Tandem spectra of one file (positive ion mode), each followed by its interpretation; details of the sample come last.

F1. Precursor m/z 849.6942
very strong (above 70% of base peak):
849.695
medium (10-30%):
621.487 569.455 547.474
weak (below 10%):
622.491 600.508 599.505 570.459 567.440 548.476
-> Ion formula probably C53H94NaO6+. It comes off at 1608 s.
Annotated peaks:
  849.695 precursor
  621.487 C39H66NaO4+
  599.505 C39H67O4+
  547.474 C35H63O4+

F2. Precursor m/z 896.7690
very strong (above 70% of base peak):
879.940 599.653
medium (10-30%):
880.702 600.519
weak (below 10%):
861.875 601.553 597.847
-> Ion formula probably C57H102NO6+. A better scan would help confirm this. Much of the strong signal is not assigned to this ion. It comes off at 1611 s.

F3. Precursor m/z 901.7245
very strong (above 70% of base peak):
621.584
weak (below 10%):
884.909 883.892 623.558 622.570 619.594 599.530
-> Ion formula probably C57H98NaO6+. It comes off at 1613 s.
Annotated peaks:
  623.558 C37H76NaO5+
  621.584 C40H77O4+

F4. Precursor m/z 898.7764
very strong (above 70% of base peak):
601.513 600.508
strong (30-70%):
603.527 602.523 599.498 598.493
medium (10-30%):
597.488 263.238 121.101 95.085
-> Ion formula C57H102NO6+; adduct and structure open. What was isolated is the M+2 isotope of that ion. It comes off at 1620 s.

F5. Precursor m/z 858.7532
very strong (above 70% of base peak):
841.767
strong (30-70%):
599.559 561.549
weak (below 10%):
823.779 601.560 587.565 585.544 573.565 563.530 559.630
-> Ion formula probably C54H100NO6+. Much of the strong signal is not assigned to this ion. It comes off at 1624 s.

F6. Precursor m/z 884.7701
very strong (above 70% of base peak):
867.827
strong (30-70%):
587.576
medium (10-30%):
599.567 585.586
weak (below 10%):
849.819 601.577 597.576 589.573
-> Ion formula probably C56H102NO6+. Much of the strong signal is not assigned to this ion. It comes off at 1625 s.

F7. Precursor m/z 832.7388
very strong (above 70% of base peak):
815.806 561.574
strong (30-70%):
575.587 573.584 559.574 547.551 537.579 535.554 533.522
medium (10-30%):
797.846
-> Ion formula probably C52H98NO6+. It comes off at 1626 s.

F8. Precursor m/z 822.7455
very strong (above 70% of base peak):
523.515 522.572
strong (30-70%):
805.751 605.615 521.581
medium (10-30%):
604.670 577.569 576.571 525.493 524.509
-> Ion formula probably C51H98NO6+. What was isolated is the M+2 isotope of that ion. It comes off at 1632 s.

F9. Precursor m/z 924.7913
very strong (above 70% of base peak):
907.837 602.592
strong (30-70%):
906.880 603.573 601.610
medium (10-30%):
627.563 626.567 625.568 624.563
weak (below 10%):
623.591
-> Ion formula C59H104NO6+; adduct and structure open. What was isolated is the M+2 isotope of that ion. It comes off at 1633 s.

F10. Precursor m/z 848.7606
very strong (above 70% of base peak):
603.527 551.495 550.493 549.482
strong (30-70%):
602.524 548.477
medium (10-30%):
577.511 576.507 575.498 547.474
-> Ion formula C53H100NO6+; adduct and structure open. What was isolated is the M+2 isotope of that ion. It comes off at 1634 s.

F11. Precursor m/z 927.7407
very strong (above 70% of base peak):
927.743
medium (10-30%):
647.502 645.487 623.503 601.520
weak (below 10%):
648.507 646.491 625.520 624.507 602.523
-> Ion formula probably C59H100NaO6+. It comes off at 1635 s.
Annotated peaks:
  927.743 precursor
  601.520 C39H69O4+

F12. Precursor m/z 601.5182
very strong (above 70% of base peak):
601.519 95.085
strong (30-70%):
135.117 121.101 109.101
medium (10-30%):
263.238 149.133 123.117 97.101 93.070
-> Ion formula probably C39H69O4+. (p = 0.85). It comes off at 1641 s.
Annotated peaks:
  601.519 precursor
  263.238 C18H31O+
  149.133 C11H17+
  135.117 C10H15+
  123.117 C9H15+
  121.101 C9H13+
  109.101 C8H13+
  97.101 C7H13+
  95.085 C7H11+
  93.070 C7H9+

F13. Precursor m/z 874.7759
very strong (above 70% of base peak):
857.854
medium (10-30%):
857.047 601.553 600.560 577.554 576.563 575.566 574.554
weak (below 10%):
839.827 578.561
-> Ion formula probably C55H102NO6+. What was isolated is the M+2 isotope of that ion. It comes off at 1645 s.

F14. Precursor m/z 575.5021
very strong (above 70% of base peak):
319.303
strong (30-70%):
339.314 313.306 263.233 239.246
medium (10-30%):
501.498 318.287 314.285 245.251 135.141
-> Ion formula C37H67O4+; adduct and structure open. A better scan would help confirm this. It comes off at 1648 s.

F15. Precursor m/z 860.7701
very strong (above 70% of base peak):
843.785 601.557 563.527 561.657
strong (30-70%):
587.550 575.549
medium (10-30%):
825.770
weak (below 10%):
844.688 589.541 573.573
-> Ion formula probably C54H102NO6+. A better scan would help confirm this. (p = 0.72). It comes off at 1650 s.
Annotated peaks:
  601.557 C40H73O3+
  589.541 C35H73O6+

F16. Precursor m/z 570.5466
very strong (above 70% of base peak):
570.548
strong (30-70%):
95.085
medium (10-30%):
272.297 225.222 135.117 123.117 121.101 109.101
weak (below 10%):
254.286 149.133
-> By mass alone: 149.133 C11H17+, 135.117 C10H15+, 123.117 C9H15+, 121.101 C9H13+, 109.101 C8H13+, 95.085 C7H11+. Formula: undetermined. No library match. It comes off at 1661 s.

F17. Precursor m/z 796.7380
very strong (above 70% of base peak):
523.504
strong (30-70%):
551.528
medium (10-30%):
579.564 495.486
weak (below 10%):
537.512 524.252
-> Ion formula probably C49H98NO6+. It comes off at 1663 s.

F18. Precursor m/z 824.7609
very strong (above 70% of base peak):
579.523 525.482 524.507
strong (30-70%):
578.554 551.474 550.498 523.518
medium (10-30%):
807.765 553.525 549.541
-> Ion formula probably C51H100NO6+. What was isolated is the M+2 isotope of that ion. It comes off at 1663 s.

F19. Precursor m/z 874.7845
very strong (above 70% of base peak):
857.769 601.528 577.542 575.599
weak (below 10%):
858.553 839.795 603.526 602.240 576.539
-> Ion formula probably C55H104NO6+. A better scan would help confirm this. (p = 0.84). It comes off at 1665 s.

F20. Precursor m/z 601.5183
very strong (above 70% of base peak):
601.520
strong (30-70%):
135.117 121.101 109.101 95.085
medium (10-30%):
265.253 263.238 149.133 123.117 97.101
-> Ion formula probably C39H69O4+. (p = 0.85). It comes off at 1665 s.
Annotated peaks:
  601.520 precursor
  265.253 C18H33O+
  263.238 C18H31O+
  149.133 C11H17+
  135.117 C10H15+
  123.117 C9H15+
  121.101 C9H13+
  109.101 C8H13+
  97.101 C7H13+
  95.085 C7H11+

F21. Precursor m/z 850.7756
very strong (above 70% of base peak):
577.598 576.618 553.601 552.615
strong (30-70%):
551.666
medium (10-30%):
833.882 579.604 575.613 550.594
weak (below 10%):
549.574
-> Ion formula probably C53H102NO6+. What was isolated is the M+2 isotope of that ion. It comes off at 1671 s.

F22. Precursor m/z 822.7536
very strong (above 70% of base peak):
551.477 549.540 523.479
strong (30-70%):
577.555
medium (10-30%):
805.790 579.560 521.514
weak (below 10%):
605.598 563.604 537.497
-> Ion formula C51H100NO6+; adduct and structure open. A better scan would help confirm this. It comes off at 1671 s.

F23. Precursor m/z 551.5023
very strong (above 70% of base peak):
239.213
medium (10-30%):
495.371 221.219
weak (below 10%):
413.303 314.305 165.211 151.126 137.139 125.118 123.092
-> Ion formula C35H67O4+; adduct and structure open. A better scan would help confirm this. It comes off at 1671 s.

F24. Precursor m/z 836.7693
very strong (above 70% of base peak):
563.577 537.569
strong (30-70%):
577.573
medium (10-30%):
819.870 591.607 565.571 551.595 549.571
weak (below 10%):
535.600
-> Ion formula probably C52H102NO6+. A better scan would help confirm this. It comes off at 1678 s.

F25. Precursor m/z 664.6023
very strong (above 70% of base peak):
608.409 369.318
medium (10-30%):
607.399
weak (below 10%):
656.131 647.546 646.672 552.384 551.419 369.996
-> Ion formula probably C45H78NO2+. A better scan would help confirm this. It comes off at 1682 s.

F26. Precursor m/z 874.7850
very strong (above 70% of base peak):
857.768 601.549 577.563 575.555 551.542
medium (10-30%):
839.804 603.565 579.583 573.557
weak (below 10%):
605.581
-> Ion formula probably C55H104NO6+. It comes off at 1685 s.

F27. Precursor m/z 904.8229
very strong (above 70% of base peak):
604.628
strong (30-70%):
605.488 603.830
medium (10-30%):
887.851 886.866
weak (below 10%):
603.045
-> Ion formula probably C57H108NO6+. What was isolated is the M+2 isotope of that ion. It comes off at 1691 s.

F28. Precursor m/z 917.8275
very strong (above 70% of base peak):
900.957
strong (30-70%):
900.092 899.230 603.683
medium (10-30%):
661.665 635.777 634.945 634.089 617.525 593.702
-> Ion formula C57H109N2O6+; adduct and structure open. Another ion of the same compound would help confirm this. It comes off at 1693 s.

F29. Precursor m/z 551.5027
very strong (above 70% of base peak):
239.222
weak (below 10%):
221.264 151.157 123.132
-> Ion formula C35H67O4+; adduct and structure open. A better scan would help confirm this. It comes off at 1693 s.

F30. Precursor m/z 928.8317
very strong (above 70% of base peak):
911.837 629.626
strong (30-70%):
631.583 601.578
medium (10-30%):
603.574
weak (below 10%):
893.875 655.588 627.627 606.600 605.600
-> Likely formula C59H106O6 ([M+NH4]+, ion C59H110NO6+). (p = 0.80). It comes off at 1695 s.
Annotated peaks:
  629.626 C43H81O2+
  603.574 C40H75O3+
  601.578 C37H77O5+

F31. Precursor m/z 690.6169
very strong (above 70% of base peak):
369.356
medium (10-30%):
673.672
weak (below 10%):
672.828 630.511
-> Ion formula probably C47H80NO2+. A better scan would help confirm this. Much of the strong signal is not assigned to this ion. It comes off at 1696 s.

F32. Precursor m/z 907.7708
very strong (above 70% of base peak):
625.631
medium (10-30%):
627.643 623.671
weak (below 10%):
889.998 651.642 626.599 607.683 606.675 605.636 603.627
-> Likely formula C57H104O6 ([M+Na]+, ion C57H104NaO6+). Class: Glycerolipids. A better scan would help confirm this. (p = 0.91). It comes off at 1696 s.
Annotated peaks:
  625.631 C44H81O+
  623.671 C42H87O2+

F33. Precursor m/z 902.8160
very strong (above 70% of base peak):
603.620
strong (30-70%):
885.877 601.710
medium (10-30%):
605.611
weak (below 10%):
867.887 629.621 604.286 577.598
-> Ion formula C57H108NO6+; adduct and structure open. It comes off at 1697 s.

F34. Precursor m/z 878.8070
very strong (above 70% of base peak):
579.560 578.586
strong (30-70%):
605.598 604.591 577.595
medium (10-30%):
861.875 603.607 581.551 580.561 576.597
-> Ion formula probably C55H106NO6+. What was isolated is the M+2 isotope of that ion. (p = 0.54). It comes off at 1697 s.

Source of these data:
Organism: Homo sapiens
Mass spectrometer: LTQ Velos ETD
Clinical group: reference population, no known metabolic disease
Material: blood plasma
Method: LC-MS/MS lipidomics positive mode
Data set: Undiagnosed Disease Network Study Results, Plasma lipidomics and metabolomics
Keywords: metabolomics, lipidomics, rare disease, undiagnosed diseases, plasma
